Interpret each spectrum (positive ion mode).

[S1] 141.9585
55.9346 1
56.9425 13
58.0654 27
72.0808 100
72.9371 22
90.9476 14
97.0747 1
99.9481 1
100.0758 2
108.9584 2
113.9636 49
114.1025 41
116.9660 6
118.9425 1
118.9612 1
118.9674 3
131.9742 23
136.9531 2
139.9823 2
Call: Reads as inorganic or metal-containing ion. (p = 0.80). tR 4.2 min.

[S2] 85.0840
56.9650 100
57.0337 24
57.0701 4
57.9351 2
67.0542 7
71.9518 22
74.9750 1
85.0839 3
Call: The ion is C5H10N+. What was isolated is the M+1 isotope of that ion. tR 4.2 min.

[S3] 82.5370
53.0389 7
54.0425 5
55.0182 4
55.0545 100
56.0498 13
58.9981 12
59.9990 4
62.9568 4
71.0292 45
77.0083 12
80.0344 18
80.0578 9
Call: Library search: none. No confident formula. tR 4.1 min.

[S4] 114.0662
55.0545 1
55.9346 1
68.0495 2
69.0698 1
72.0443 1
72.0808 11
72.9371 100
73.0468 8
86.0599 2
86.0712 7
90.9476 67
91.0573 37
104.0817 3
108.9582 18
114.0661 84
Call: The ion is C4H8N3O+. This scan alone may not settle the call. Much of the strong signal is not assigned to this ion. tR 4.2 min.

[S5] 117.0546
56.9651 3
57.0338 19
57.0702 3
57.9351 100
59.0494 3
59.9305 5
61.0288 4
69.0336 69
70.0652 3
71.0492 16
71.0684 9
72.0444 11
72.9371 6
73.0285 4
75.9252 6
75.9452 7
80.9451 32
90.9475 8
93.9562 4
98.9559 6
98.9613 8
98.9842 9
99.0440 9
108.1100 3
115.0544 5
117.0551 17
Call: C5H9O3+; most likely C5H8O3 as [M+H]+. No structure assigned. tR 4.2 min.

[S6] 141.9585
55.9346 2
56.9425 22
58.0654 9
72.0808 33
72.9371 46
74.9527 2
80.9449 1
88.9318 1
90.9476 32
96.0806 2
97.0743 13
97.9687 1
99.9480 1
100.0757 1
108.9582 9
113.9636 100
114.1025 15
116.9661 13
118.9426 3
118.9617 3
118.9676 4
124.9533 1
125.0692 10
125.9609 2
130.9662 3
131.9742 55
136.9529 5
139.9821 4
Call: Reads as inorganic or metal-containing ion. (p = 0.80). tR 4.1 min.

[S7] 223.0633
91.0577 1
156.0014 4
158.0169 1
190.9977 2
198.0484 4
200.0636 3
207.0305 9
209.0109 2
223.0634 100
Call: Reads as siloxane background ion. (p = 0.95). tR 4.3 min.

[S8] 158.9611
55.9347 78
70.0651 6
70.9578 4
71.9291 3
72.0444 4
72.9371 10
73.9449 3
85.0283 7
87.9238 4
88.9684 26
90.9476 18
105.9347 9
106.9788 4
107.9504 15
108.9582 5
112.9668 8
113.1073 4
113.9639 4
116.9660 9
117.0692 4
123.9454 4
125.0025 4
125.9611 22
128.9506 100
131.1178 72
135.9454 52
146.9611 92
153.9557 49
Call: Reads as inorganic or metal-containing ion. (p = 0.80). tR 4.3 min.

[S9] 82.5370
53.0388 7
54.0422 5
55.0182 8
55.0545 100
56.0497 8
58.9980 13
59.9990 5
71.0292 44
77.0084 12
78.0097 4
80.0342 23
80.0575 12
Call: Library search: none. No confident formula. tR 4.3 min.

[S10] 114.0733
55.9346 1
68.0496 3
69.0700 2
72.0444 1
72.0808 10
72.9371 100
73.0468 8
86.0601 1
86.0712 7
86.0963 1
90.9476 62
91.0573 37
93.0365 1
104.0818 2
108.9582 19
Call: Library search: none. No confident formula. tR 4.1 min.

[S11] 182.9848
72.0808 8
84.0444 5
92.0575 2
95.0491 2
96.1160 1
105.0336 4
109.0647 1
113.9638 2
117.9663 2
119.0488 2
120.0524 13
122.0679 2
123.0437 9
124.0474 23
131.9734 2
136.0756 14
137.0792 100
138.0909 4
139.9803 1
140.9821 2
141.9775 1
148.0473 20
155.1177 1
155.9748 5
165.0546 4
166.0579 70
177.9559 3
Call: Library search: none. No confident formula. tR 4.2 min.

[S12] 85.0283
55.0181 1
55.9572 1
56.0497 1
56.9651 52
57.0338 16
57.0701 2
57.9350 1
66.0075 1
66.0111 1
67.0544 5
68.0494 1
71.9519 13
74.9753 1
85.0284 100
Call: C4H5O2+; most likely C4H4O2 as [M+H]+. No structure assigned. tR 4.1 min.

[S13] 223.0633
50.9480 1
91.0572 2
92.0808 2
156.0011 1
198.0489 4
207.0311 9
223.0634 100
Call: Reads as siloxane background ion. (p = 0.95). tR 4.2 min.

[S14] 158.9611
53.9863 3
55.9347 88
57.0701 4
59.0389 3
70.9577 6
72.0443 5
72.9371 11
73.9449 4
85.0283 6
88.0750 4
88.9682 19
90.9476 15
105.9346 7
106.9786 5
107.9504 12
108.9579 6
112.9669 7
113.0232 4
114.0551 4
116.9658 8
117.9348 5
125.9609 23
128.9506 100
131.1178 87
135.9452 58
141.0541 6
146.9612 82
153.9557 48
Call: Reads as inorganic or metal-containing ion. (p = 0.80). tR 4.2 min.

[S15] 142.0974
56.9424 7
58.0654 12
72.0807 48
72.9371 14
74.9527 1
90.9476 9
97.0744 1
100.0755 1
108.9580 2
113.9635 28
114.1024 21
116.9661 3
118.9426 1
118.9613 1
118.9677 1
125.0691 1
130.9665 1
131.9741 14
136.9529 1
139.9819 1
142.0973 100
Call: Reads as inorganic or metal-containing ion. This scan alone may not settle the call. (p = 0.78). tR 4.3 min.

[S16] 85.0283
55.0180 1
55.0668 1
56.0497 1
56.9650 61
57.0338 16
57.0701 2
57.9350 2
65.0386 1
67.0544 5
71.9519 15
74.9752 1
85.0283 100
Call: C4H5O2+; most likely C4H4O2 as [M+H]+. No structure assigned. tR 4.3 min.

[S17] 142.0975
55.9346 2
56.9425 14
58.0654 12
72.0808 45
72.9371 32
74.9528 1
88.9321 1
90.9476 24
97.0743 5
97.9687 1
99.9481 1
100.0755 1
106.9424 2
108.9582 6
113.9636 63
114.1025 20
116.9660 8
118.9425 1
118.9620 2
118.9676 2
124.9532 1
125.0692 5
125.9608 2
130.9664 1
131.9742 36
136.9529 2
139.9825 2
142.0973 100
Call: Reads as inorganic or metal-containing ion. (p = 0.80). tR 4.1 min.

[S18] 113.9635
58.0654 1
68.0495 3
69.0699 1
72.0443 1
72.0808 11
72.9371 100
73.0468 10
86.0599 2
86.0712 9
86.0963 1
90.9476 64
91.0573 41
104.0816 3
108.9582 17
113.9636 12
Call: Likely iron adduct ion: FeC2H4NO+. (p = 0.97). tR 4.2 min.

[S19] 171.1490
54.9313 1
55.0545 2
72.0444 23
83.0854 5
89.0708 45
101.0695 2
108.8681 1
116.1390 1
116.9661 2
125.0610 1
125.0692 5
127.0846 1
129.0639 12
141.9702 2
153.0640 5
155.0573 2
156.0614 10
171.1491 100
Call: C9H19N2O+; most likely C9H18N2O as [M+H]+. No structure assigned. This scan alone may not settle the call. (p = 0.91). tR 4.2 min.
Peak assignments: 55.0545 C4H7+ | 72.0444 C3H6NO+ | 83.0854 C6H11+ | 89.0708 C3H9N2O+ | 171.1491 C9H19N2O+ (precursor)

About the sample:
Organism: Homo sapiens
Sample metadata: material: stool; method: LC-MS/MS positive, data-dependent MS2 setting IE0; extract: wet; treatment: omnivore diet
Project: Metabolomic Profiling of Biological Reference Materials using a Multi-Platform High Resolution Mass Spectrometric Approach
